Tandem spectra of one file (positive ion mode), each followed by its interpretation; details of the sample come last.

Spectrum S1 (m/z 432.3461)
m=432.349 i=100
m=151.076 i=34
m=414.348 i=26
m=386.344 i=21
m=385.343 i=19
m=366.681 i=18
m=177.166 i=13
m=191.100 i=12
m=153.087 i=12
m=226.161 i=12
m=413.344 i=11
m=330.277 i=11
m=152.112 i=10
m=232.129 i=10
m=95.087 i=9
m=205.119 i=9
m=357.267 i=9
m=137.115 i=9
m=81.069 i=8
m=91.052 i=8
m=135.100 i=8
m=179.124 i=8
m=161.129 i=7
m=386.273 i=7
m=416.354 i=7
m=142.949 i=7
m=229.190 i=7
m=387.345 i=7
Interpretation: Small ions: 161.129 C7H17N2O2+, 81.069 C6H9+. No confident formula. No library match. It comes off at 7.9 min.

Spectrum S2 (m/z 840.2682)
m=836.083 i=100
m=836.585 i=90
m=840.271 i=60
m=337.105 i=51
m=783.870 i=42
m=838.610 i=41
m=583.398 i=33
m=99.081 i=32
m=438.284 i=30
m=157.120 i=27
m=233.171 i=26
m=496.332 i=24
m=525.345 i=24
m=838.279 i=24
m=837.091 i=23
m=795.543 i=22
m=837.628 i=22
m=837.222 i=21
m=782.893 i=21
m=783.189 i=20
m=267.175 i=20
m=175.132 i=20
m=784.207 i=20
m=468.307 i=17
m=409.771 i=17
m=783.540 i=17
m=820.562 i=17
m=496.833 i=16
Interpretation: Mass differences fit C4H8 to 784.207. Small ions: 99.081 C6H11O+. No confident formula. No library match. It comes off at 9.6 min.

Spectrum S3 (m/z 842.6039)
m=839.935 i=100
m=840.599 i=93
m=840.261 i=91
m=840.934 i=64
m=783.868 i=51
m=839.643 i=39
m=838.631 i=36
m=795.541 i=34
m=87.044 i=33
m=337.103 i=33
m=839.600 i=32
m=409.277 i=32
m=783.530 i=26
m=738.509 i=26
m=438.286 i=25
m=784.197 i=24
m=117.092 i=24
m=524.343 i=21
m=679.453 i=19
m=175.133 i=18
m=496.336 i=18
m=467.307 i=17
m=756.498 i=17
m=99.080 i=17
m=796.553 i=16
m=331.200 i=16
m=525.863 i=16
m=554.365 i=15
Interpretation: Mass differences fit C3H9N to 783.530. Small ions: 99.080 C6H11O+, 87.044 C4H7O2+. No confident formula. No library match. It comes off at 9.9 min.

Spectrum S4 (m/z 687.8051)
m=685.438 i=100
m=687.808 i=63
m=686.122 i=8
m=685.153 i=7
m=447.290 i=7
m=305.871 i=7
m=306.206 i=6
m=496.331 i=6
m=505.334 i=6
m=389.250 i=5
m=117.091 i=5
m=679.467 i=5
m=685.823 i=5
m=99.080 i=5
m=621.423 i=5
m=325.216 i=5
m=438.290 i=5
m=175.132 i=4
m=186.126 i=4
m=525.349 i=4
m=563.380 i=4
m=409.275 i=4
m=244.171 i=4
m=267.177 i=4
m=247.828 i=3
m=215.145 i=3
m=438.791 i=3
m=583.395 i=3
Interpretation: Small ions: 117.091 C6H13O2+, 99.080 C6H11O+. No confident formula. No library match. It comes off at 10.4 min.

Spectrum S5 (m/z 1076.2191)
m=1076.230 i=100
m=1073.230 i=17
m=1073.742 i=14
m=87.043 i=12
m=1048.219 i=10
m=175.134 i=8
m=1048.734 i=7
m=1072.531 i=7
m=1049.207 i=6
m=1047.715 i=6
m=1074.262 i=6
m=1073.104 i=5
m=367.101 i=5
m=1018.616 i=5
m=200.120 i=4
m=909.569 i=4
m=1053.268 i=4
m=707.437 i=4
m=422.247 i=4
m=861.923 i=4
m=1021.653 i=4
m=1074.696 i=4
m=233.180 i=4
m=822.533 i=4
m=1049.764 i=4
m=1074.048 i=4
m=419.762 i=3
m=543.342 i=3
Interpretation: Mass differences fit HCN to 1049.207. Small ions: 87.043 C4H7O2+. No confident formula. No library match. It comes off at 10.7 min.

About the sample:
Sample origin: Homo sapiens
Instrument: maXis
Preparation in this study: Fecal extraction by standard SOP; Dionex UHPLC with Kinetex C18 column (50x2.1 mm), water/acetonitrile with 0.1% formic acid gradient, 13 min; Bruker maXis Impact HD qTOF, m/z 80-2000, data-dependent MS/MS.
Material: feces
Project: Danone fermentation study
Tags: fecal, fermentation, fermented foods
